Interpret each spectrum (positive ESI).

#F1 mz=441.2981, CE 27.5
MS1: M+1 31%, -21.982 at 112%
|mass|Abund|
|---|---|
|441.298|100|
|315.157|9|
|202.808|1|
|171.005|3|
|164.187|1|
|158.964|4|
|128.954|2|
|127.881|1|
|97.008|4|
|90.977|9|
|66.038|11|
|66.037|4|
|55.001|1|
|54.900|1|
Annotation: Ion formula C26H42NaO4+; adduct and structure open. A better scan would help confirm this. Eluted at 409 s.

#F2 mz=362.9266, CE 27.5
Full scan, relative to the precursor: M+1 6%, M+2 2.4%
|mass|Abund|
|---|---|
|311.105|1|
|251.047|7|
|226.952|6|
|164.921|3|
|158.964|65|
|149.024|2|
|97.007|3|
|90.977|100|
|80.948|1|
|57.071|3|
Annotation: Reads as salt cluster ion (C5H5O10Na6+). Eluted at 409 s.

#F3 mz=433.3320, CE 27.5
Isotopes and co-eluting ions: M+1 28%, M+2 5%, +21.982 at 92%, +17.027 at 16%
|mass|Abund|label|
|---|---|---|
|306.854|2||
|209.081|7|C11H13O4+|
|191.071|3||
|167.034|3||
|164.921|3||
|159.967|2||
|158.965|3||
|149.024|41|C8H5O3+|
|99.117|3||
|97.007|10||
|90.977|6||
|85.102|69|C6H13+|
|71.086|100|C5H11+|
|57.071|53|C4H9+|
Annotation: C27H45O4+; most likely C27H44O4 as [M+H]+. No structure assigned. Class: Benzene and substituted derivatives. Eluted at 409 s.
Candidates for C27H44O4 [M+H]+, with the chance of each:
- CC(C)CCCCCCCOC(=O)c1ccccc1C(=O)OCCCCCCC(C)C 0.14
- 2-O-decyl 1-O-nonyl benzene-1,2-dicarboxylate, CCCCCCCCCCOC(=O)c1ccccc1C(=O)OCCCCCCCCC 0.09
- other 0.77

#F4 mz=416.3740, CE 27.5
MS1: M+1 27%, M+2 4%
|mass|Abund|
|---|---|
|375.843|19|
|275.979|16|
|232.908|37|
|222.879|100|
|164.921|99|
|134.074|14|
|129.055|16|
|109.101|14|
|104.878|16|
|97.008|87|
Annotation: Ion formula probably C24H50NO4+. A better scan would help confirm this. Some main peaks are unassigned, so the spectrum may be mixed. Eluted at 409 s.

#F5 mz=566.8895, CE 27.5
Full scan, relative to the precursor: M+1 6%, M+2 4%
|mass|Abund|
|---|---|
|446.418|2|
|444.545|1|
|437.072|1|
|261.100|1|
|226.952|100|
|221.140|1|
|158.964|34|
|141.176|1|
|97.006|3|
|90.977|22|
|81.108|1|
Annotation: Reads as inorganic or metal-containing ion. Eluted at 409 s.

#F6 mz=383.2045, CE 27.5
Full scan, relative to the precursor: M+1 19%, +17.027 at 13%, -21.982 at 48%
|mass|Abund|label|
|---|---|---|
|383.205|100|precursor|
|327.143|12|C14H24NaO7+ (C4H8 lost)|
|305.875|3||
|288.110|2||
|281.137|5|C13H22NaO5+ (C5H10O2 lost)|
|267.121|7|C12H20NaO5+ (C6H12O2 lost)|
|247.797|2||
|223.962|3||
|164.921|6||
|142.842|2||
|97.009|6||
|97.006|5||
Annotation: Tentatively Tributyl citrate, CCCCOC(=O)CC(O)(CC(=O)OCCCC)C(=O)OCCCC (C18H32O7, [M+Na]+). A better scan would help confirm this. Eluted at 410 s.
Candidates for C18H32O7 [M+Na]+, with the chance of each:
- Tributyl citrate, CCCCOC(=O)CC(O)(CC(=O)OCCCC)C(=O)OCCCC 0.63
- tris(2-methylpropyl) 2-hydroxypropane-1,2,3-tricarboxylate, CC(C)COC(=O)CC(O)(CC(=O)OCC(C)C)C(=O)OCC(C)C 0.14
- other 0.23

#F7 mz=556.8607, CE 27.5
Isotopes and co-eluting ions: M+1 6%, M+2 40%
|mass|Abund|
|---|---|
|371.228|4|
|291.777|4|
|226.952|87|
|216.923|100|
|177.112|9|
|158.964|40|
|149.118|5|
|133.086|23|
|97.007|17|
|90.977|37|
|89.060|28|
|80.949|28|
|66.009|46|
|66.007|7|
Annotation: Reads as inorganic or metal-containing ion. Eluted at 410 s.

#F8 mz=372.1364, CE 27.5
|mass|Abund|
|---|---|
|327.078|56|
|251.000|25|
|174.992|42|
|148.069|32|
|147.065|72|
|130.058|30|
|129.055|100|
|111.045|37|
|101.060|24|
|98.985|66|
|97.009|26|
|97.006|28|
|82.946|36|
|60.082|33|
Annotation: Neutral losses: C2H7N to 327.078. Low-mass fragments fit 147.065 C6H11O4+, 129.055 C6H9O3+, 111.045 C6H7O2+, 101.060 C5H9O2+. The spectrum may be mixed. Eluted at 410 s.

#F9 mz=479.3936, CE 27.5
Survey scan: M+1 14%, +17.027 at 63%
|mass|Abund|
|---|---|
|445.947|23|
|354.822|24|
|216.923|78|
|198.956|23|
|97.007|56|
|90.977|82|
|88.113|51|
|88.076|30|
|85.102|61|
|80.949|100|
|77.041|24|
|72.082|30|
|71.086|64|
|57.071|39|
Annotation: Ion formula probably C29H52NO4+. What was isolated is the M+1 isotope of that ion. Eluted at 410 s.

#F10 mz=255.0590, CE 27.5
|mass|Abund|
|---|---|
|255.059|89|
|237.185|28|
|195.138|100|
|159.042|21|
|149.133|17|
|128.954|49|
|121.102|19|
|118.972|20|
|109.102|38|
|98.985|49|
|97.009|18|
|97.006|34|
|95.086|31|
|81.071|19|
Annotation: No annotation. The spectrum may be mixed. Eluted at 410 s.

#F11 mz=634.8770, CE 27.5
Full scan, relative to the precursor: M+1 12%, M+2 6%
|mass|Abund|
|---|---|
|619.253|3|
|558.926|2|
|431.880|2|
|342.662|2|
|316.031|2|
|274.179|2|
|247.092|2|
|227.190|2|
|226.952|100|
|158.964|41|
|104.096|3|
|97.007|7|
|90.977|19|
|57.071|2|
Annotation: Reads as inorganic or metal-containing ion. Eluted at 411 s.

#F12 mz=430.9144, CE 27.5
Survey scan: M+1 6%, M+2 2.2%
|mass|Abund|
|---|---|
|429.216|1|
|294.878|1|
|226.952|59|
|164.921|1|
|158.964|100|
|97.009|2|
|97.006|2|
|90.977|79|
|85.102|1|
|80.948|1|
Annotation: Reads as salt cluster ion (C6H6O12Na7+). Eluted at 411 s.

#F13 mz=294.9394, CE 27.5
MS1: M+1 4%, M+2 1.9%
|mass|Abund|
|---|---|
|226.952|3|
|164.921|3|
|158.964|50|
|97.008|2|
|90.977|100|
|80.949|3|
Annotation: Reads as inorganic or metal-containing ion. Eluted at 412 s.

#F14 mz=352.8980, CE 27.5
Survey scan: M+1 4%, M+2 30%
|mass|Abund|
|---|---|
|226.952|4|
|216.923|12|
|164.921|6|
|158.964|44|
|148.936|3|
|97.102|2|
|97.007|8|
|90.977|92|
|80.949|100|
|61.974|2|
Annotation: Reads as inorganic or metal-containing ion. Eluted at 412 s.

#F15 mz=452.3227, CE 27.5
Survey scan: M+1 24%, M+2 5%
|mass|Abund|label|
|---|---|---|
|317.196|31||
|255.159|22||
|239.149|23|C10H23O6+|
|217.107|32|C10H17O5+|
|163.133|100|C8H19O3+ (piece *OCCOCCOCCCC)|
|157.086|14|C8H13O3+|
|155.071|64|C8H11O3+|
|149.117|13|C7H17O3+|
|145.123|67|C8H17O2+ (piece *CCOCCOCCCC)|
|133.086|53|C6H13O3+|
|107.071|20|C4H11O3+|
|97.007|15||
|89.060|86|C4H9O2+|
|66.010|40|C4H2O+•|
Annotation: [M+NH4]+ of C22H42O8, probably Bis[2-(2-butoxyethoxy)ethyl] hexandioate, CCCCOCCOCCOC(=O)CCCCC(=O)OCCOCCOCCCC. Eluted at 412 s.
Candidates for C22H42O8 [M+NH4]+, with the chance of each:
- Bis[2-(2-butoxyethoxy)ethyl] hexandioate, CCCCOCCOCCOC(=O)CCCCC(=O)OCCOCCOCCCC 0.71
- other 0.29

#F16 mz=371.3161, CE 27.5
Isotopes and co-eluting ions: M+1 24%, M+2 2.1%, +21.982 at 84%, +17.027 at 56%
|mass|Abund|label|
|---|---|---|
|329.085|5||
|285.011|6||
|268.265|4||
|231.159|7|C12H23O4+ (C10H20 lost)|
|189.113|5|C9H17O4+ (C13H26 lost)|
|171.102|27|C9H15O3+|
|147.065|95|C6H11O4+|
|129.055|100|C6H9O3+|
|111.045|30|C6H7O2+|
|101.060|36|C5H9O2+|
|97.007|10||
|91.058|11||
|71.086|34|C5H11+|
|57.071|18|C4H9+|
Annotation: Tentatively Di(2-ethylhexyl) adipate, CCCCC(CC)COC(=O)CCCCC(=O)OCC(CC)CCCC (C22H42O4, [M+H]+). Eluted at 412 s.
Candidates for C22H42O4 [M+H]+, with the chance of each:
- Di(2-ethylhexyl) adipate, CCCCC(CC)COC(=O)CCCCC(=O)OCC(CC)CCCC 0.66
- Dioctyl adipate, CCCCCCCCOC(=O)CCCCC(=O)OCCCCCCCC 0.08
- other 0.26

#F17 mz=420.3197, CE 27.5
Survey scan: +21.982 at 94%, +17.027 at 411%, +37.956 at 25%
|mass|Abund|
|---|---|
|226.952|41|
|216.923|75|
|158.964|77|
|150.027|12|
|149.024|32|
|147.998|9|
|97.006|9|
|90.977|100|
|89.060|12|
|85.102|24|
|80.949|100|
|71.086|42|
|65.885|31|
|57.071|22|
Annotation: Ion formula C26H43O4+; adduct and structure open. What was isolated is the M+1 isotope of that ion. Eluted at 413 s.

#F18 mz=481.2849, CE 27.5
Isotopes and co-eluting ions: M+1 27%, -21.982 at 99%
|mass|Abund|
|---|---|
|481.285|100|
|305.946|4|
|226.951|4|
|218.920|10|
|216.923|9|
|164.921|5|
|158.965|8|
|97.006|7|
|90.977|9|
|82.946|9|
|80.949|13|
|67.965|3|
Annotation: Ion formula probably C28H43NaO3P+. Another ion of the same compound would help confirm this. Eluted at 413 s.

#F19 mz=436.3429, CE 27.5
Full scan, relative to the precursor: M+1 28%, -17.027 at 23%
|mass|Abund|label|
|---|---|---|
|300.896|7||
|232.908|37||
|209.081|22|C11H13O4+|
|202.134|1||
|191.071|15|C11H11O3+|
|167.034|32|C8H7O4+|
|164.921|22||
|149.024|100|C8H5O3+|
|113.133|3||
|106.951|2||
|97.008|2||
|96.922|4||
|71.086|27|C5H11+|
|57.071|17|C4H9+|
Annotation: Tentatively Diisononyl phthalate, CC(C)CCCCCCOC(=O)c1ccccc1C(=O)OCCCCCCC(C)C or a related isomer (C26H42O4, [M+NH4]+). Class: Benzene and substituted derivatives. Eluted at 414 s.
Candidates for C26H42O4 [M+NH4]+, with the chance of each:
- Diisononyl phthalate, CC(C)CCCCCCOC(=O)c1ccccc1C(=O)OCCCCCCC(C)C 0.27
- 3-O-pentadecyl 1-O-propyl benzene-1,3-dicarboxylate, CCCCCCCCCCCCCCCOC(=O)c1cccc(C(=O)OCCC)c1 0.03
- Dinonyl phthalate, CCCCCCCCCOC(=O)c1ccccc1C(=O)OCCCCCCCCC 0.03
- Octyl decyl phthalate, CCCCCCCCCCOC(=O)c1ccccc1C(=O)OCCCCCCCC 0.03
- other 0.64

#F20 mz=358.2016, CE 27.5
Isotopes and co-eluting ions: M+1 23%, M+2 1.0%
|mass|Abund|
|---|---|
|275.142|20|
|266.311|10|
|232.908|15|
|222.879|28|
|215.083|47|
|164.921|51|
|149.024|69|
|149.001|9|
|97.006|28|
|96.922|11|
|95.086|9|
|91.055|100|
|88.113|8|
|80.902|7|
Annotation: Ion formula probably C21H28NO4+. A better scan would help confirm this. Eluted at 414 s.

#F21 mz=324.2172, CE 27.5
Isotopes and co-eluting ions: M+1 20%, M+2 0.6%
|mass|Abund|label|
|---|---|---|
|281.954|8||
|209.081|22|C11H13O4+ (C7H17N lost)|
|208.789|8||
|205.087|13||
|185.874|7||
|149.024|100|C8H5O3+ (C10H25NO lost)|
|128.954|9||
|101.060|13|C5H9O2+|
|97.009|8||
|97.007|28||
|89.060|23||
|87.045|9|C4H7O2+|
|59.050|10|C3H7O+|
|57.071|29|C4H9+|
Annotation: C18H30NO4+; most likely C18H26O4 as [M+NH4]+. No structure assigned. Eluted at 414 s.
Candidates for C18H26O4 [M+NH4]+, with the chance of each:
- 2-O-heptyl 1-O-propyl benzene-1,2-dicarboxylate, CCCCCCCOC(=O)c1ccccc1C(=O)OCCC 0.16
- CCCOC(=O)c1ccccc1C(=O)OC(C(C)C)C(C)C 0.06
- 4-O-heptyl 1-O-propyl benzene-1,4-dicarboxylate, CCCCCCCOC(=O)c1ccc(C(=O)OCCC)cc1 0.05
- 3-O-heptyl 1-O-propyl benzene-1,3-dicarboxylate, CCCCCCCOC(=O)c1cccc(C(=O)OCCC)c1 0.03
- other 0.70

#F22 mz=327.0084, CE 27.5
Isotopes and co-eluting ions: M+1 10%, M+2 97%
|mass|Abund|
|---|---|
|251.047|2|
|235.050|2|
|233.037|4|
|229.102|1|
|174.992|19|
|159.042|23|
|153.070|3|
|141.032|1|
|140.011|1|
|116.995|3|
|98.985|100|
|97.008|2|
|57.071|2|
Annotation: Ion formula probably C9H19Cl3O4P+. Eluted at 415 s.

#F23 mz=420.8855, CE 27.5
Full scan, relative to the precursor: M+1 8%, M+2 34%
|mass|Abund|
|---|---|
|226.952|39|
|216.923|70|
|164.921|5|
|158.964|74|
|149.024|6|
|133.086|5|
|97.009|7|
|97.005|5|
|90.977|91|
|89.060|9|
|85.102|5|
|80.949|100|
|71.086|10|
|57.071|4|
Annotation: Reads as inorganic or metal-containing ion. Eluted at 415 s.

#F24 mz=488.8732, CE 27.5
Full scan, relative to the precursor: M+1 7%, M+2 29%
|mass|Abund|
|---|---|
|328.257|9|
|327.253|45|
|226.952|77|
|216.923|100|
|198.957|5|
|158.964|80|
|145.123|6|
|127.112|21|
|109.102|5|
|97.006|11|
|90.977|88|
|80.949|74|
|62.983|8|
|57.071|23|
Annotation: Reads as inorganic or metal-containing ion. Eluted at 415 s.

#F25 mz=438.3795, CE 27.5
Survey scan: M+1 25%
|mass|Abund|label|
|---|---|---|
|239.149|57|C10H23O6+ (C13H29N lost)|
|234.903|9||
|195.123|12|C8H19O5+|
|177.113|13||
|164.921|10||
|158.965|10||
|149.024|11||
|133.086|100||
|107.967|8||
|97.008|7||
|90.977|16||
|89.060|83||
|80.949|16||
|57.071|8|C4H9+|
Annotation: C23H52NO6+; most likely C23H48O6 as [M+NH4]+. No structure assigned. Class: Organooxygen compounds. Eluted at 415 s.
Candidates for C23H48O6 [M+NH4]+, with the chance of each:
- 2-[2-[2-[2-(2-tridecoxyethoxy)ethoxy]ethoxy]ethoxy]ethanol, CCCCCCCCCCCCCOCCOCCOCCOCCOCCO 0.30
- CCCCCCCCCCCC(C)OCCOCCOCCOCCOCCO (in silico) 0.07
- other 0.63

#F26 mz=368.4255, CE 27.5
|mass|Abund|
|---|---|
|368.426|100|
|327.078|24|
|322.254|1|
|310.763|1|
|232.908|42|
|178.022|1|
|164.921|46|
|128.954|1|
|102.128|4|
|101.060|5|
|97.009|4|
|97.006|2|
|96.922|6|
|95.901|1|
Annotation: Ion formula probably C25H54N+. Some main peaks are unassigned, so the spectrum may be mixed. The spectrum may be mixed. Eluted at 416 s.

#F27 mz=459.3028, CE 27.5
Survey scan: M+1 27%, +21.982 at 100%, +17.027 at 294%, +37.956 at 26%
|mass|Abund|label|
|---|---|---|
|407.235|25||
|403.240|4|C24H36O3P+ (C4H8 lost)|
|351.172|12||
|347.199|4||
|347.177|100|C20H28O3P+ (C8H16 lost)|
|306.852|3||
|291.115|59|C16H20O3P+ (C12H24 lost)|
|254.899|2||
|235.052|14|C12H12O3P+|
|128.954|6||
|97.008|4||
|90.977|3||
|80.949|3||
|57.071|8|C4H9+|
Annotation: Tentatively bis(2,4-ditert-butylphenyl) hydrogen phosphite, CC(C)(C)c1ccc(OP(O)Oc2ccc(C(C)(C)C)cc2C(C)(C)C)c(C(C)(C)C)c1 (C28H43O3P, [M+H]+). Eluted at 416 s.
Candidates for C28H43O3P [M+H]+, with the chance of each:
- bis(2,4-ditert-butylphenyl) hydrogen phosphite, CC(C)(C)c1ccc(OP(O)Oc2ccc(C(C)(C)C)cc2C(C)(C)C)c(C(C)(C)C)c1 0.60
- other 0.40

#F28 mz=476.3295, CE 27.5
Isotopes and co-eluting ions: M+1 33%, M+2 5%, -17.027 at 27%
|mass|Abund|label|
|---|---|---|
|463.299|11||
|459.302|3||
|407.235|20||
|403.240|29|C24H36O3P+ (C4H11N lost)|
|351.173|2||
|347.199|4||
|347.177|100|C20H28O3P+ (C8H19N lost)|
|291.115|14|C16H20O3P+ (C12H27N lost)|
|222.879|2||
|133.086|3||
|97.009|2||
|97.006|4||
|90.977|4||
|89.060|2||
Annotation: Tentatively bis(2,4-ditert-butylphenyl) hydrogen phosphite, CC(C)(C)c1ccc(OP(O)Oc2ccc(C(C)(C)C)cc2C(C)(C)C)c(C(C)(C)C)c1 (C28H43O3P, [M+NH4]+). Eluted at 417 s.
Candidates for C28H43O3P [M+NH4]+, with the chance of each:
- bis(2,4-ditert-butylphenyl) hydrogen phosphite, CC(C)(C)c1ccc(OP(O)Oc2ccc(C(C)(C)C)cc2C(C)(C)C)c(C(C)(C)C)c1 0.56
- other 0.44

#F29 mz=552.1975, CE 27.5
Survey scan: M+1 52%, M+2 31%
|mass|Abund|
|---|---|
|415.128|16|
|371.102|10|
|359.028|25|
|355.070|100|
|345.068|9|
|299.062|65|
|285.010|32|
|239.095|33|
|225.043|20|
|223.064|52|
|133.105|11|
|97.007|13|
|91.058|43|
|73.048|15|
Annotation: Reads as siloxane background ion. Eluted at 417 s.

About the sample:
Organism: Homo sapiens
Mass spectrometer: Thermo Q Exactive Orbitrap
Sample: treatment: adipogenic differentiation cocktail; method: ACN phase; reversed phase C18; positive mode; strain: TERT-hWA; extract: ACN phase; time: day 0; material: Adipocyte spheroids
Study: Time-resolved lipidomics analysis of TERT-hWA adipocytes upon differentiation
